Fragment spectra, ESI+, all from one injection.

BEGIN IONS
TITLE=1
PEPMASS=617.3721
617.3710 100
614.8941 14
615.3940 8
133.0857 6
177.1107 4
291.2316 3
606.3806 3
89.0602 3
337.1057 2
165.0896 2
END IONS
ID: Fragments with one fitting formula: 133.0857 C6H13O3+, 89.0602 C4H9O2+. Possible markers: 133.0857 (polyethylene glycol unit), 89.0602 (polyethylene glycol unit). RT = 370 s

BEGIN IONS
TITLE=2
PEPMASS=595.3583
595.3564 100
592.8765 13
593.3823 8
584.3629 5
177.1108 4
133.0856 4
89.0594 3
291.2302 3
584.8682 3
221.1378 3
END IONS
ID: Fragments with one fitting formula: 133.0856 C6H13O3+, 89.0594 C4H9O2+. Possible markers: 133.0856 (polyethylene glycol unit), 89.0594 (polyethylene glycol unit). RT = 371 s

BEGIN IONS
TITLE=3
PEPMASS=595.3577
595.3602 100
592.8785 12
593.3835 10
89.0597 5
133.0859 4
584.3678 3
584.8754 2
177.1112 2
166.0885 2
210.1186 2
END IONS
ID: Fragments with one fitting formula: 133.0859 C6H13O3+, 89.0597 C4H9O2+. Possible markers: 133.0859 (polyethylene glycol unit), 89.0597 (polyethylene glycol unit). RT = 372 s

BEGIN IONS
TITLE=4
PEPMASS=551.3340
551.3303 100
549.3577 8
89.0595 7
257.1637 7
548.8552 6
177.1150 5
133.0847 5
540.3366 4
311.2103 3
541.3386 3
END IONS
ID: Fragments with one fitting formula: 89.0595 C4H9O2+. Possible markers: 89.0595 (polyethylene glycol unit). RT = 372 s

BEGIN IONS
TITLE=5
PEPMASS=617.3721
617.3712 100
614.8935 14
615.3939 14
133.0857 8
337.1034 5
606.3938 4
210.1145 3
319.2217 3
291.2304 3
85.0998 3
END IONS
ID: Fragments with one fitting formula: 133.0857 C6H13O3+. Possible markers: 133.0857 (polyethylene glycol unit). RT = 372 s

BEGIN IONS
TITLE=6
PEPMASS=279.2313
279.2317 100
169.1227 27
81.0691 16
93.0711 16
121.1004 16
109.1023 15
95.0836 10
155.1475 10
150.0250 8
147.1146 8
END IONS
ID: Ion formula C18H31O2+; adduct and structure open. RT = 374 s

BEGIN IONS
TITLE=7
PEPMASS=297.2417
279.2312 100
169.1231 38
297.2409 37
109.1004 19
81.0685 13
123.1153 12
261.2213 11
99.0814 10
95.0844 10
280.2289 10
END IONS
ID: Likely formula C18H32O3 ([M+H]+, ion C18H33O3+). A better scan would help confirm this. RT = 374 s.
Peak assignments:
95.0844 = C7H11+
109.1004 = C8H13+
261.2213 = C18H29O+ (loss of 2 H2O)
279.2312 = C18H31O2+ (loss of H2O)
297.2409 = C18H33O3+ (precursor)

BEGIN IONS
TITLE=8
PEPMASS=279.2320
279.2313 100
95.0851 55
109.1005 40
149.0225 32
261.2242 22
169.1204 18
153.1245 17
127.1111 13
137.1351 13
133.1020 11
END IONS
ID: Ion formula C18H31O2+; adduct and structure open. RT = 374 s

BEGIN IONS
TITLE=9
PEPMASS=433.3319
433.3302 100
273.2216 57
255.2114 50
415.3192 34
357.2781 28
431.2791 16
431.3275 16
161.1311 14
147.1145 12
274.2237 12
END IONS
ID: Ion formula C27H45O4+; adduct and structure open. RT = 376 s

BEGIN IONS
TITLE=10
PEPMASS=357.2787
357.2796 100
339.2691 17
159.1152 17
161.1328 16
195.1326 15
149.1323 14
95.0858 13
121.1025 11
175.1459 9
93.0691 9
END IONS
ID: Ion formula C24H37O2+; adduct and structure open. RT = 376 s

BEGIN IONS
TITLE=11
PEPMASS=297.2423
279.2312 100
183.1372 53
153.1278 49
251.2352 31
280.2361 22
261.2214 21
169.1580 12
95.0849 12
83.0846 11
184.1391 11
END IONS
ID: Likely formula C18H32O3 ([M+H]+, ion C18H33O3+). RT = 377 s.
Peak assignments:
83.0846 = C6H11+
95.0849 = C7H11+
153.1278 = C10H17O+
169.1580 = C11H21O+
183.1372 = C11H19O2+
251.2352 = C17H31O+ (loss of CH2O2)
261.2214 = C18H29O+ (loss of 2 H2O)
279.2312 = C18H31O2+ (loss of H2O)

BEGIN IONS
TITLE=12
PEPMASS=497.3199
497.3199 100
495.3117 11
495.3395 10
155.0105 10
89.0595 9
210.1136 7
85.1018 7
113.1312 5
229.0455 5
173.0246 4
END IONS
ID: Fragments with one fitting formula: 89.0595 C4H9O2+. Possible markers: 89.0595 (polyethylene glycol unit). RT = 379 s

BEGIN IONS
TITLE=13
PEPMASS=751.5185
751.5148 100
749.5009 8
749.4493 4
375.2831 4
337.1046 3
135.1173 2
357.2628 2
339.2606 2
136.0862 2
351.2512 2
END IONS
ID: Ion formula probably C37H76NaO13+. This ion alone may not settle the call. RT = 379 s

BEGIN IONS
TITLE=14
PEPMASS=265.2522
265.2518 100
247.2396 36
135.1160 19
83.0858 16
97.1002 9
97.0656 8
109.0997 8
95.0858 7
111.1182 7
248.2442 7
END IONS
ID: Ion formula C18H33O+; adduct and structure open. A better scan would help confirm this. RT = 381 s

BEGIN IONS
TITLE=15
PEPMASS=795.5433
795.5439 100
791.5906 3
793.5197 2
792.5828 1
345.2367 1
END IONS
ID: Ion formula probably C39H80NaO14+. This ion alone may not settle the call. RT = 383 s

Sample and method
Organism: Homo sapiens
Mass spectrometer: maXis
Study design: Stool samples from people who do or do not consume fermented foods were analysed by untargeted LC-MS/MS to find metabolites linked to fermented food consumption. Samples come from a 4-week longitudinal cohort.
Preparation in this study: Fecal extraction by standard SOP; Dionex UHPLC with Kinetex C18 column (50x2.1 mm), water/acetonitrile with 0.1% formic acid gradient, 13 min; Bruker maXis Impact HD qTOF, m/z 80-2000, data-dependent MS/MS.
Sample metadata: material: feces
Project: Danone fermentation study
MassIVE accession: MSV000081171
